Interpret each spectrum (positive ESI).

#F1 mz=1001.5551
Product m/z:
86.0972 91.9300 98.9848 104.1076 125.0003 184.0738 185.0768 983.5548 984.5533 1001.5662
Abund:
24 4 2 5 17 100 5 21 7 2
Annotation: Low-mass fragments fit 104.1076 C5H14NO+, 86.0972 C5H12N+. Retention time: 12.5 min.

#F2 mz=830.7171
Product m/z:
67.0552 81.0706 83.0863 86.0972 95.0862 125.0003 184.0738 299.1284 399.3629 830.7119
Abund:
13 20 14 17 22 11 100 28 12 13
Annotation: Low-mass fragments fit 95.0862 C7H11+, 86.0972 C5H12N+, 81.0706 C6H9+. Retention time: 15.8 min.

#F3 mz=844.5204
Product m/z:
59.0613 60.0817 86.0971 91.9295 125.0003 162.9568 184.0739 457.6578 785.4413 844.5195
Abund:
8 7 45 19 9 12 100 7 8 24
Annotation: Low-mass fragments fit 86.0971 C5H12N+, 60.0817 C3H10N+, 59.0613 C2H7N2+. Retention time: 11.2 min.

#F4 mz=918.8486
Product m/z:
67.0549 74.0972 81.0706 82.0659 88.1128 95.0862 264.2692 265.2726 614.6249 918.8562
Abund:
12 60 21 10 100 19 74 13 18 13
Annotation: Ion formula probably C58H112NO6+. This spectrum alone may not be enough to confirm it. (p = 0.64). Retention time: 16.7 min.

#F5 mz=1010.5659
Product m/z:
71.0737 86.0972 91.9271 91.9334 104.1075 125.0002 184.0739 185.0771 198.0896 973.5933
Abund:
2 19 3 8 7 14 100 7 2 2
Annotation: Low-mass fragments fit 104.1075 C5H14NO+, 86.0972 C5H12N+. Retention time: 10.4 min.

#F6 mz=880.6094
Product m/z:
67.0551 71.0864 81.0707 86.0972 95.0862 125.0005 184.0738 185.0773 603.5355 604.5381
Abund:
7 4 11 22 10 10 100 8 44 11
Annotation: [M]+ of C49H87NO10P; a weak lead is PC(DiMe(11,5)/MonoMe(9,5)), CCCCCc1cc(C)c(CCCCCCCCC(=O)OC(COC(=O)CCCCCCCCCCc2oc(CCCCC)c(C)c2C)COP(=O)(O)OCC[N+](C)(C)C)o1 or something close to it. (p = 0.51). Retention time: 12.3 min.

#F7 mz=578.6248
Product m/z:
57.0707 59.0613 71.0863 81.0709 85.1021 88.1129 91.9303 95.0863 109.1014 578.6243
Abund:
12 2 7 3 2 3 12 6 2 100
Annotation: The ion is C39H80NO+. (p = 0.96). Retention time: 16.3 min.
Ranked candidates for C39H79NO [M+H]+: nonatriacontanamide, CCCCCCCCCCCCCCCCCCCCCCCCCCCCCCCCCCCCCCC(N)=O, p=0.30; something else, p=0.70

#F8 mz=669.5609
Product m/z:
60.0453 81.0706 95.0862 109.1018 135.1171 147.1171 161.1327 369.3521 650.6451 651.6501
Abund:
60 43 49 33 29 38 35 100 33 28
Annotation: Ion formula probably C42H78KO3+. This ion alone may not settle the call. (p = 0.86). Retention time: 14.8 min.

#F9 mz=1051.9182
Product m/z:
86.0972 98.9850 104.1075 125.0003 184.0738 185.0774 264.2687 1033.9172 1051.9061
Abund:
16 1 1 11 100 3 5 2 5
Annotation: Likely formula C63H120NO7P ([M+NH4]+, ion C63H124N2O7P+). (p = 0.72). Retention time: 16.4 min.
Ranked candidates for C63H123N2O7P [M+H]+: CCCCCCCCC=CCCCCCCCCCCCCCC(=O)OC(C=CCCCCCCCCCCCCC)C(COP(=O)([O-])OCC[N+](C)(C)C)NC(=O)CCCCCCCCCCCCCCC, p=0.06; CCCCCCCCC=CCCCCCCCCCCCC(=O)OC(C=CCCCCCCCCCCCCC)C(COP(=O)([O-])OCC[N+](C)(C)C)NC(=O)CCCCCCCCCCCCCCCCC, p=0.04; something else, p=0.90

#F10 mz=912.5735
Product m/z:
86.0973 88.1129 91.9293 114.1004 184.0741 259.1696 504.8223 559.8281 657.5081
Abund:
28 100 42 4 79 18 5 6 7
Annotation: Low-mass fragments fit 88.1129 C5H14N+, 86.0973 C5H12N+. Retention time: 9.3 min.

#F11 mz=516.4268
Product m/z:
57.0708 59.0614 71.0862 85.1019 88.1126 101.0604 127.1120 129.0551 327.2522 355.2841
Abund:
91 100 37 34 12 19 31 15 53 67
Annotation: The ion is C29H58NO6+. Class: Glycerolipids. (p = 0.99). Retention time: 9.9 min.

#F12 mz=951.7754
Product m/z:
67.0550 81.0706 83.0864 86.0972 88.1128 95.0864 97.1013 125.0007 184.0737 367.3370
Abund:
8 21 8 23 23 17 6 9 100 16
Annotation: Low-mass fragments fit 88.1128 C5H14N+, 86.0972 C5H12N+, 81.0706 C6H9+. Retention time: 14.2 min.

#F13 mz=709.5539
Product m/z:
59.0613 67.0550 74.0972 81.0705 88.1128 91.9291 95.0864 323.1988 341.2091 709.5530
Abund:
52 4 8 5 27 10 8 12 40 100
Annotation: Low-mass fragments fit 95.0864 C7H11+, 88.1128 C5H14N+, 59.0613 C2H7N2+. Retention time: 14.8 min.

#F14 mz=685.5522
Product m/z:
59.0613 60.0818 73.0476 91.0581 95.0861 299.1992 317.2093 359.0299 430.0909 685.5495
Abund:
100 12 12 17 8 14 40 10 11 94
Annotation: Low-mass fragments fit 95.0861 C7H11+, 60.0818 C3H10N+, 59.0613 C2H7N2+. Retention time: 14.9 min.

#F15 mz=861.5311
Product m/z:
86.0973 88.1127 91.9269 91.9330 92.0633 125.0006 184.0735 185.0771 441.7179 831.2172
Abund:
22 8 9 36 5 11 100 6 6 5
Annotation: Low-mass fragments fit 88.1127 C5H14N+, 86.0973 C5H12N+. Retention time: 8.6 min.

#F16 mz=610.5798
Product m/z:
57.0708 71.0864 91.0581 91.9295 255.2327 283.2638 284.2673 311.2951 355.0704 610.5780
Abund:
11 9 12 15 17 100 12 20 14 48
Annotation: The ion is C38H76NO4+. (p = 1.00). Retention time: 12.5 min.
Ranked candidates for C38H76NO4 [M]+: bis(2-hexadecanoyloxyethyl)-dimethylazanium, CCCCCCCCCCCCCCCC(=O)OCC[N+](C)(C)CCOC(=O)CCCCCCCCCCCCCCC, p=0.30; something else, p=0.70

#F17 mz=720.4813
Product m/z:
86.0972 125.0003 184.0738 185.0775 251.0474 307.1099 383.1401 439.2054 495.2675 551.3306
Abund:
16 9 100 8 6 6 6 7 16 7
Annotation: Low-mass fragments fit 86.0972 C5H12N+. Retention time: 12.5 min.

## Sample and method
Species: Homo sapiens
Instrument: Q-Exactive
Study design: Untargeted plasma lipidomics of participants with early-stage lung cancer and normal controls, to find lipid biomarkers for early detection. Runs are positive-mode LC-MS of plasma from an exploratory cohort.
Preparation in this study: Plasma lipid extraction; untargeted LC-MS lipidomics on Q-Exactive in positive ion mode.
Material: plasma
Clinical group: normal control
Method: positive mode LC-MS, Q-Exactive
Project: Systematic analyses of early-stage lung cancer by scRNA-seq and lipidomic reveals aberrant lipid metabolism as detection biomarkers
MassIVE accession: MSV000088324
